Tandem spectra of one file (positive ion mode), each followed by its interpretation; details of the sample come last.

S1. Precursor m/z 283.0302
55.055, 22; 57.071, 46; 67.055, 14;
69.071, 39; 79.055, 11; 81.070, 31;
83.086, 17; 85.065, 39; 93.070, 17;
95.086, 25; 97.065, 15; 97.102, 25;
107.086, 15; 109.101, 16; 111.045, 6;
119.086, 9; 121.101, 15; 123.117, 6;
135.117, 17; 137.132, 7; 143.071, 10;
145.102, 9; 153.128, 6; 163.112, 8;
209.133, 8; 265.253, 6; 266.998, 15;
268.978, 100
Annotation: Reads as inorganic or metal-containing ion. A better scan would help confirm this. Confidence 0.78. Retention time: 8.6 min.

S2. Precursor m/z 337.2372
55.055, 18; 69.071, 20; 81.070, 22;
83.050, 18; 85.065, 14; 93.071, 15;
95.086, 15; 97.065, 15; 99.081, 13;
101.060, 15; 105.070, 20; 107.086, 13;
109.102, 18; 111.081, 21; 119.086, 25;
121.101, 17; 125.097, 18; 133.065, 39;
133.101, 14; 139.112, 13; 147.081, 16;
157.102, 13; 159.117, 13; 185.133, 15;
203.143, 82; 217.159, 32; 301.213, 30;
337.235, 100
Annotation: Formula candidates: C20H33O4+ (score 0.84, explains 85%). If C20H33O4+: peaks explained: 217.159 C15H21O+, 203.143 C14H19O+, 185.133 C14H17+, 159.117 C12H15+, 157.102 C12H13+, 147.081 C10H11O+, 139.112 C9H15O+, 133.101 C10H13+, 133.065 C9H9O+, 125.097 C8H13O+, 121.101 C9H13+, 119.086 C9H11+, 111.081 C7H11O+, 109.102 C8H13+, 107.086 C8H11+, 105.070 C8H9+, 101.060 C5H9O2+, 99.081 C6H11O+, 97.065 C6H9O+, 95.086 C7H11+, 93.071 C7H9+, 85.065 C5H9O+, 83.050 C5H7O+, 81.070 C6H9+, 69.071 C5H9+, 55.055 C4H7+. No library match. Retention time: 8.6 min.

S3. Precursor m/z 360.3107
57.071, 9 (C4H9+); 66.075, 4; 74.097, 100 (C4H12N+);
303.334, 6
Annotation: Ion formula probably C20H42NO4+. Confidence 0.88. Retention time: 8.8 min.

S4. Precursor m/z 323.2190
66.039, 4; 69.071, 7 (C5H9+); 74.097, 10;
81.070, 15 (C6H9+); 93.070, 8 (C7H9+); 95.086, 10 (C7H11+);
97.065, 5 (C6H9O+); 107.086, 8 (C8H11+); 109.101, 7 (C8H13+);
121.101, 8 (C9H13+); 149.132, 5 (C11H17+); 213.166, 4;
293.251, 4; 298.364, 5; 303.326, 7;
305.147, 20; 305.209, 33 (C17H30NaO3+); 313.049, 4;
323.219, 100 (C17H32NaO4+ precursor)
Annotation: Ion formula probably C17H32NaO4+. This spectrum alone may not be enough to confirm it. Confidence 0.64. Retention time: 8.9 min.

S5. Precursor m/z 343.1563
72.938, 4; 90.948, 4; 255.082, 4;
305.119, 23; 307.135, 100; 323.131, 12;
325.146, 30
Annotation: Precursor loses H2O to 325.146, 2 H2O to 307.135. No formula scored well. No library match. Retention time: 9.0 min.

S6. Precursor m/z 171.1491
55.055, 18 (C4H7+); 57.071, 6 (C4H9+); 69.070, 39 (C5H9+);
72.045, 90 (C3H6NO+); 81.070, 7 (C6H9+); 83.086, 32 (C6H11+);
89.071, 100 (C3H9N2O+); 93.070, 7 (C7H9+); 95.086, 10 (C7H11+);
97.065, 9 (C6H9O+); 107.086, 11 (C8H11+); 109.101, 5 (C8H13+);
111.117, 4 (C8H15+); 135.117, 16; 153.128, 8;
156.094, 6; 171.149, 89 (C9H19N2O+ precursor)
Annotation: Tentatively 3-Cyclohexyl-1,1-dimethylurea, CN(C)C(=O)NC1CCCCC1 or a related isomer (C9H18N2O, [M+H]+). Confidence 0.55. Retention time: 9.1 min.
Ranked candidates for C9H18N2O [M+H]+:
3-Cyclohexyl-1,1-dimethylurea, CN(C)C(=O)NC1CCCCC1 0.30
something else 0.70

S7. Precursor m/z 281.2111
55.019, 33 (C3H3O+); 55.055, 34 (C4H7+); 57.070, 25 (C4H9+);
67.055, 35 (C5H7+); 69.070, 36 (C5H9+); 73.047, 26;
79.055, 21 (C6H7+); 81.070, 59 (C6H9+); 83.049, 23 (C5H7O+);
83.086, 29 (C6H11+); 91.058, 29; 93.070, 47 (C7H9+);
95.086, 100 (C7H11+); 97.065, 37 (C6H9O+); 97.101, 26 (C7H13+);
107.086, 27 (C8H11+); 109.101, 48 (C8H13+); 111.081, 17 (C7H11O+);
119.086, 31 (C9H11+); 121.101, 29 (C9H13+); 123.080, 30 (C8H11O+);
123.117, 18 (C9H15+); 125.096, 16 (C8H13O+); 133.101, 27 (C10H13+);
135.117, 20 (C10H15+); 137.096, 79 (C9H13O+); 235.205, 28;
266.999, 62
Annotation: Likely formula C17H28O3 ([M+H]+, ion C17H29O3+). Confidence 0.86. Retention time: 9.2 min.

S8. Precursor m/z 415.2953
57.071, 15 (C4H9+); 74.097, 5 (C4H12N+); 127.111, 5 (C8H15O+);
147.092, 100 (C9H11N2+); 415.296, 60 (C25H39N2O3+ precursor)
Annotation: Ion formula probably C25H39N2O3+. Confidence 0.51. Retention time: 9.3 min.

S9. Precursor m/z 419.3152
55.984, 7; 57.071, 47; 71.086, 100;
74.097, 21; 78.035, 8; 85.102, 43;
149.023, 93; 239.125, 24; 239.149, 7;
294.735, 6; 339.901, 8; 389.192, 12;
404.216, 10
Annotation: Fragments with one fitting formula: 149.023 C8H5O3+, 85.102 C6H13+, 74.097 C4H12N+, 71.086 C5H11+. Often a marker: 149.023 (phthalate); isomers are possible. No formula scored well. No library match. Retention time: 9.3 min.

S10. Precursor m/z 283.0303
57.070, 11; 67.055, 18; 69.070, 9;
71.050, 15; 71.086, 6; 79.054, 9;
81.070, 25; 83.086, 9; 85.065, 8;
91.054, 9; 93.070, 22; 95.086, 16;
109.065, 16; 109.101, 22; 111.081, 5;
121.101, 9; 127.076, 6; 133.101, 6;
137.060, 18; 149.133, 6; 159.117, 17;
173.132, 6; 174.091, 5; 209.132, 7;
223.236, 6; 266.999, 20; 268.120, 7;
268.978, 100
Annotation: Fragments with one fitting formula: 81.070 C6H9+, 79.054 C6H7+, 71.086 C5H11+, 71.050 C4H7O+, 69.070 C5H9+, 67.055 C5H7+, 57.070 C4H9+. No formula scored well. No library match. Retention time: 9.3 min.

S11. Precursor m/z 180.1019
120.044, 8 (C7H6NO+); 137.047, 42 (C7H7NO2+•); 152.071, 100 (C8H10NO2+);
165.078, 32 (C9H11NO2+•); 180.102, 88 (C10H14NO2+ precursor)
Annotation: [M+H]+ of C10H13NO2; best candidate, uncertain: ethyl 4-(methylamino)benzoate, CCOC(=O)c1ccc(NC)cc1. Class: Benzene and substituted derivatives. Confidence 0.54. Retention time: 9.3 min.
Ranked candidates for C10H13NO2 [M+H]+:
ethyl 4-(methylamino)benzoate, CCOC(=O)c1ccc(NC)cc1 0.54
something else 0.46

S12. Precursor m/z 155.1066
67.055, 15 (C5H7+); 69.070, 14 (C5H9+); 71.050, 23 (C4H7O+);
72.938, 34; 79.055, 7 (C6H7+); 81.070, 12 (C6H9+);
85.065, 15 (C5H9O+); 90.948, 14; 93.070, 11 (C7H9+);
95.049, 11 (C6H7O+); 95.086, 35 (C7H11+); 97.065, 100 (C6H9O+);
99.044, 62 (C5H7O2+); 107.086, 4 (C8H11+); 109.065, 14 (C7H9O+);
109.102, 18 (C8H13+); 113.964, 37; 131.974, 27;
137.096, 14 (C9H13O+); 155.107, 67 (C9H15O2+ precursor)
Annotation: Likely formula C9H14O2 ([M+H]+, ion C9H15O2+). Confidence 0.85. Retention time: 9.6 min.

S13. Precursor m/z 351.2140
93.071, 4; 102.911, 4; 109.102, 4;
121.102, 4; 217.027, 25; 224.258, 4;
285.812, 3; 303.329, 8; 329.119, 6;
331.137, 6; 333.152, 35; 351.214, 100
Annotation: Ion formula probably C18H32NaO5+. Another ion of the same compound would help confirm this. Retention time: 9.6 min.

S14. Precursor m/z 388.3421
57.071, 12 (C4H9+); 74.097, 100 (C4H12N+); 180.095, 4;
212.859, 5; 231.128, 5; 247.129, 5;
258.925, 5; 303.334, 12
Annotation: The ion is C22H46NO4+. A better scan would help confirm this. Confidence 0.91. Retention time: 9.7 min.

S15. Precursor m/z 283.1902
57.071, 27 (C4H9+); 67.055, 23 (C5H7+); 69.071, 20 (C5H9+);
81.071, 27 (C6H9+); 83.086, 15 (C6H11+); 85.065, 26 (C5H9O+);
93.070, 17 (C7H9+); 95.050, 13 (C6H7O+); 95.086, 32 (C7H11+);
107.086, 16 (C8H11+); 109.102, 13 (C8H13+); 111.081, 11 (C7H11O+);
113.096, 25 (C7H13O+); 119.085, 24 (C9H11+); 121.101, 16 (C9H13+);
125.096, 19 (C8H13O+); 127.112, 89 (C8H15O+); 137.096, 44 (C9H13O+);
147.080, 22 (C10H11O+); 153.091, 13 (C9H13O2+); 155.107, 22 (C9H15O2+);
163.112, 9 (C11H15O+); 165.091, 28 (C10H13O2+); 219.175, 10 (C15H23O+);
247.169, 17 (C16H23O2+); 265.181, 13 (C16H25O3+); 267.000, 12;
268.978, 100
Annotation: Likely formula C16H26O4 ([M+H]+, ion C16H27O4+). Confidence 0.73. Retention time: 9.7 min.

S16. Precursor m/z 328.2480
57.070, 12 (C4H9+); 74.097, 100 (C4H12N+); 114.881, 5;
260.245, 5; 303.316, 6
Annotation: Ion formula probably C18H34NO4+. Confidence 0.87. Retention time: 9.7 min.

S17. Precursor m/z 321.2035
67.055, 5 (C5H7+); 69.070, 11 (C5H9+); 81.070, 18 (C6H9+);
83.050, 6 (C5H7O+); 83.086, 6 (C6H11+); 85.065, 7 (C5H9O+);
93.070, 10 (C7H9+); 95.086, 19 (C7H11+); 99.081, 6 (C6H11O+);
105.070, 6 (C8H9+); 107.086, 16 (C8H11+); 109.065, 4 (C7H9O+);
109.101, 12 (C8H13+); 119.086, 7 (C9H11+); 121.101, 30 (C9H13+);
123.080, 4 (C8H11O+); 123.117, 8 (C9H15+); 133.101, 7 (C10H13+);
135.117, 12 (C10H15+); 145.101, 5 (C11H13+); 147.117, 6 (C11H15+);
149.132, 5 (C11H17+); 151.112, 5 (C10H15O+); 177.164, 31 (C13H21+);
187.149, 5 (C14H19+); 205.159, 5 (C14H21O+); 303.192, 9;
321.203, 100 (C17H30NaO4+ precursor)
Annotation: Ion formula probably C17H30NaO4+. Confidence 0.59. Retention time: 9.8 min.

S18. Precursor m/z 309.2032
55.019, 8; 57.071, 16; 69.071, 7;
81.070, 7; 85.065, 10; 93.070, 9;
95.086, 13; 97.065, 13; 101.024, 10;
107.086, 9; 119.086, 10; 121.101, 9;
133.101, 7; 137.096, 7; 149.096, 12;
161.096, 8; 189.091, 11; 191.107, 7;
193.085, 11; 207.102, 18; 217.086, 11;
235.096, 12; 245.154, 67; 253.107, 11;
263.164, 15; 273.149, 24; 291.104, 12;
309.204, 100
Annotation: Ion formula probably C16H30NaO4+. This spectrum alone may not be enough to confirm it. Retention time: 10.0 min.

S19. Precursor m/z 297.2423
55.055, 19 (C4H7+); 57.070, 12 (C4H9+); 67.055, 73 (C5H7+);
69.070, 38 (C5H9+); 71.086, 15 (C5H11+); 79.055, 19 (C6H7+);
81.070, 100 (C6H9+); 83.086, 29 (C6H11+); 85.102, 11 (C6H13+);
93.070, 32 (C7H9+); 95.086, 80 (C7H11+); 97.102, 32 (C7H13+);
99.081, 19 (C6H11O+); 107.086, 35 (C8H11+); 109.102, 62 (C8H13+);
113.096, 12 (C7H13O+); 121.102, 25 (C9H13+); 123.117, 16 (C9H15+);
125.096, 25 (C8H13O+); 133.101, 13 (C10H13+); 135.117, 42 (C10H15+);
147.117, 16 (C11H15+); 149.132, 13 (C11H17+); 153.127, 14 (C10H17O+);
243.210, 11; 261.221, 16 (C18H29O+); 279.232, 33 (C18H31O2+);
283.030, 20
Annotation: Tentatively the lipid FA 18:1;O2 (C18H34O4, [M+H-H2O]+). Confidence 0.54. Retention time: 10.3 min.

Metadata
Species: Mastigocladus laminosus SAG 4.840
Mass spectrometer: Q Exactive HF
Study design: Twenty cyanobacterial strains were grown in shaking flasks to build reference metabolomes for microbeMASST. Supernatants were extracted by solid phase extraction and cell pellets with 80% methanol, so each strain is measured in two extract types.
Run details: extract: solid phase extraction; material: culture supernatant; setting: shaking flask culture
Project: Non-targeted metabolomics with extracts of 20 cyanobacterial strains - contribution to microbeMASST
MassIVE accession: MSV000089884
